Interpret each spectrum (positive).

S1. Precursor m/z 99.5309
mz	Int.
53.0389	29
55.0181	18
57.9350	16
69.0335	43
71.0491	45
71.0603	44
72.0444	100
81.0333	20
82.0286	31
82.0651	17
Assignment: No formula scored well. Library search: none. Observed at 215 s.

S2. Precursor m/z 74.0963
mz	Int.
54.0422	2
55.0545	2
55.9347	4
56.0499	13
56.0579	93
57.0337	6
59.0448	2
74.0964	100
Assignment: Ion formula C4H12N+; adduct and structure open. Observed at 229 s.

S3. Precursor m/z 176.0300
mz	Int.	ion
55.9346	5
63.9823	3
69.9921	5	C2NO2+
87.0188	100	C2H3N2O2+
90.0184	87	C2H4NO3+
125.0022	8
Assignment: Ion formula probably C4H6N3O5+. May be an in-source fragment. Observed at 225 s.

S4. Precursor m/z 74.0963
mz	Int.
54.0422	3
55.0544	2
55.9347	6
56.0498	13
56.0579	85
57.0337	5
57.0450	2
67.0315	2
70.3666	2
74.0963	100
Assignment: Ion formula C4H12N+; adduct and structure open. Observed at 223 s.

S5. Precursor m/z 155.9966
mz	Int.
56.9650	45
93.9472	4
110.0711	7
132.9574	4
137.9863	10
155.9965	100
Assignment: Likely inorganic or metal-containing ion. Observed at 218 s.

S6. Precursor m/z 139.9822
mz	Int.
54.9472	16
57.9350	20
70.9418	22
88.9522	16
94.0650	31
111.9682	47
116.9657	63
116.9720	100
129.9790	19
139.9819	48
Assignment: Likely inorganic or metal-containing ion. Observed at 217 s.

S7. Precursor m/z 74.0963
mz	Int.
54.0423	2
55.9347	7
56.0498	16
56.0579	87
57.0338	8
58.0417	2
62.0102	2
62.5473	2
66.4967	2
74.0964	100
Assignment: Ion formula C4H12N+; adduct and structure open. Observed at 216 s.

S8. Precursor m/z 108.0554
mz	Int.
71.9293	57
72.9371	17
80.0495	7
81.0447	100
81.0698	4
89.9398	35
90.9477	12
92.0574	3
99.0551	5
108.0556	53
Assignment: Ion C5H6N3+, likely [M+H]+ of C5H5N3; structure open. Observed at 232 s.

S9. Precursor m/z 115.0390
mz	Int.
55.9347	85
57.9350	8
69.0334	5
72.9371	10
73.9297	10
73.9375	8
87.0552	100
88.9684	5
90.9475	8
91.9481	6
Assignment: Ion formula C5H7O3+; adduct and structure open. This scan alone may not settle the call. Much of the strong signal is not assigned to this ion. Observed at 234 s.

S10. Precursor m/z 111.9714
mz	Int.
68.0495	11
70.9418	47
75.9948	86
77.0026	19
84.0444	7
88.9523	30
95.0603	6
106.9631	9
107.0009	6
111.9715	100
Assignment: Losses from the precursor: HCl to 75.9948. No formula scored well. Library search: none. Observed at 235 s.

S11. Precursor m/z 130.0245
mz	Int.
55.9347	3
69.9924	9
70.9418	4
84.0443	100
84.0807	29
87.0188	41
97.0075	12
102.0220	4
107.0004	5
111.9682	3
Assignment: Ion formula C3H4N3O3+; adduct and structure open. May be an in-source fragment. Much of the strong signal is not assigned to this ion. Observed at 228 s.

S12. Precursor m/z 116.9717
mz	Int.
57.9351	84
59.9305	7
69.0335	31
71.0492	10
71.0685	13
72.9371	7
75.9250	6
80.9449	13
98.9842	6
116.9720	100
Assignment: Likely inorganic or metal-containing ion. Observed at 229 s.

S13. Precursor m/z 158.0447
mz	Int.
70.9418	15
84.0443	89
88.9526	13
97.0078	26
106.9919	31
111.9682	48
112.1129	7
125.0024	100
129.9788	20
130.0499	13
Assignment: Ion formula C6H8NO4+; adduct and structure open. Much of the strong signal is not assigned to this ion. Observed at 234 s.

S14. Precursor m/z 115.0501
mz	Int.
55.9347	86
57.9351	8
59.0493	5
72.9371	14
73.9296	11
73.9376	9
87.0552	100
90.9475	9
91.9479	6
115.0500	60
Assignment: Ion C4H7N2O2+, likely [M+H]+ of C4H6N2O2; structure open. Observed at 234 s.

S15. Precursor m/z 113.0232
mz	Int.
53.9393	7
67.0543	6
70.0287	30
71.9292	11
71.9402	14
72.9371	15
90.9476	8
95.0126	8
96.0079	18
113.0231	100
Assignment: Ion C5H5O3+, likely [M+H]+ of C5H4O3; structure open. Observed at 216 s.

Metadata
Sample origin: Homo sapiens
Run details: method: LC-MS/MS positive, data-dependent MS2 setting IE2; material: serum (reference material SRM 971)
Project: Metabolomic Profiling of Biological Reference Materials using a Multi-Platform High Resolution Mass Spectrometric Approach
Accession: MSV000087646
